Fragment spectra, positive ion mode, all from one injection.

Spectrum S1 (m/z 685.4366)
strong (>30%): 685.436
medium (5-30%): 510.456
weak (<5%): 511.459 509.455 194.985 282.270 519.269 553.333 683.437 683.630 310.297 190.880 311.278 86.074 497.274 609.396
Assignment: Ion formula probably C37H67O7P2+. This scan alone may not settle the call. tR 438 s.

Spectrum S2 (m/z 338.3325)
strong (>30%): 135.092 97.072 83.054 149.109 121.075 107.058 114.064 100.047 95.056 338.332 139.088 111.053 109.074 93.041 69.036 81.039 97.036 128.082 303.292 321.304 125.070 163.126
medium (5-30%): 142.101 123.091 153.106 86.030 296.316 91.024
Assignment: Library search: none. No formula scored well. Small ions: 135.092 C8H11N2+, 128.082 C5H10N3O+. tR 407 s.

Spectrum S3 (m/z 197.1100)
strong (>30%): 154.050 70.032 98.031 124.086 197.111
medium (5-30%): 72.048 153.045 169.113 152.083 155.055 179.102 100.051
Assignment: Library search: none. No formula scored well. tR 431 s.

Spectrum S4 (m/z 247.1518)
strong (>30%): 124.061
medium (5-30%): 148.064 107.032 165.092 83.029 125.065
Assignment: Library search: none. No formula scored well. tR 531 s.

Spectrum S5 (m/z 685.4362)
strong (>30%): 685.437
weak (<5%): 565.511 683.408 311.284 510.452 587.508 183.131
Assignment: Ion formula C42H63NaO4P+; adduct and structure open. Another ion of the same compound would help confirm this. tR 492 s.

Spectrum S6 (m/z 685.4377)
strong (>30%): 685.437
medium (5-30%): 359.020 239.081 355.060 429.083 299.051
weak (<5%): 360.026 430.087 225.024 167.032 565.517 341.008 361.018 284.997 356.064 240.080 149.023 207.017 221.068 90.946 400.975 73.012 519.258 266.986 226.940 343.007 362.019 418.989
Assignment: Ion formula probably C42H63NaO4P+. Another ion of the same compound would help confirm this. tR 529 s.

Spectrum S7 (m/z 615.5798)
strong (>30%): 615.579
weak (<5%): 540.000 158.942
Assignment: Likely inorganic or metal-containing ion. This scan alone may not settle the call. tR 535 s.

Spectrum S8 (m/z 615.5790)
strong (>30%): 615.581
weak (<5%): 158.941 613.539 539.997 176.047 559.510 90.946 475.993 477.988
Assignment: Likely inorganic or metal-containing ion. tR 530 s.

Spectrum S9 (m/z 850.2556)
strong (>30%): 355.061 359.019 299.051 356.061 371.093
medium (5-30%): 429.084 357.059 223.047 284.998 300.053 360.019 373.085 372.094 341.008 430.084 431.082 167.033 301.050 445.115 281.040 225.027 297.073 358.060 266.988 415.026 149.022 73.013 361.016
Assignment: Ion formula probably C42H44NO18+. Another ion of the same compound would help confirm this. tR 456 s.
Peak assignments: 431.082 = C17H19O13+ | 429.084 = C24H15NO7+• | 371.093 = C23H15O5+ | 360.019 = C12H10NO12+ | 356.061 = C14H14NO10+ | 223.047 = C10H9NO5+• | 167.033 = C8H7O4+

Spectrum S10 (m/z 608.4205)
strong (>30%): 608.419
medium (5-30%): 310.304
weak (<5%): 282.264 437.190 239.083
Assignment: Ion formula probably C31H64NO6P2+. This scan alone may not settle the call. tR 473 s.

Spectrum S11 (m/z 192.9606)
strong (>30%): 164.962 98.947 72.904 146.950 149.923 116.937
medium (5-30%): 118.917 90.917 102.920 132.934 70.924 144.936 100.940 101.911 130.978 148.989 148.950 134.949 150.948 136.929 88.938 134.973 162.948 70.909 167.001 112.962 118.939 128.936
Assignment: Likely inorganic or metal-containing ion. tR 569 s.

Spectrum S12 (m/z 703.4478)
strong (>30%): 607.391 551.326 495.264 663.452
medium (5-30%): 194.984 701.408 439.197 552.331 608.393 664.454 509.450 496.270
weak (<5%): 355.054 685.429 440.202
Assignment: Ion formula probably C42H65NaO5P+. tR 508 s.
Peak assignments: 607.391 = C38H56O4P+ (C4H9NaO lost) | 551.326 = C32H49NaO4P+

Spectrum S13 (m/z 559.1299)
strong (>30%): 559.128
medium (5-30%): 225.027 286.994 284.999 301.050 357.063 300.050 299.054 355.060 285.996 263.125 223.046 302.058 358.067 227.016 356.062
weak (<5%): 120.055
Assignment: Ion formula probably C26H25ClN6NaO3S+. This scan alone may not settle the call. tR 372 s.
Peak assignments: 559.128 = C26H25ClN6NaO3S+ (precursor) | 356.062 = C18H15ClN3OS+ | 300.050 = C13H12ClN3NaO2+ | 299.054 = C15H8N4NaO2+ | 225.027 = C10H6N2NaO3+
Possible structures for C26H25ClN6O3S [M+Na]+ (probability): N#CCCN(C1CCCC1)S(=O)(=O)c1ccc(Nc2ncc3c(n2)-c2ccc(Cl)cc2NC(=O)C3)cc1 (8%) | [C-]#[N+]CCN(C1CCCC1)S(=O)(=O)c1ccc(Nc2ncc3c(n2)-c2ccc(Cl)cc2NC(=O)C3)cc1 (3%) | not listed (89%)

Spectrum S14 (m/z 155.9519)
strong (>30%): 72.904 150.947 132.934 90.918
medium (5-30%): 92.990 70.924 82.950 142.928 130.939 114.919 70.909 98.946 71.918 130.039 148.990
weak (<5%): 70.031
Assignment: Likely inorganic or metal-containing ion. tR 569 s.

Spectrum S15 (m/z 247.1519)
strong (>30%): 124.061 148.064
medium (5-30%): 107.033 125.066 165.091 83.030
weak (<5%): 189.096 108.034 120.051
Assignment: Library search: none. No formula scored well. Small ions: 107.033 C3H7O4+. tR 493 s.

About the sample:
Organism listed for the study: Skin microbe isolates
MS platform: impact HD
Extract: SPE HLB, 100% MeOH elution
Medium: TSB
Material: culture extract of skin isolate
Setting: human skin isolate
Dataset: Human Skin Microbiome Isolates
Tags: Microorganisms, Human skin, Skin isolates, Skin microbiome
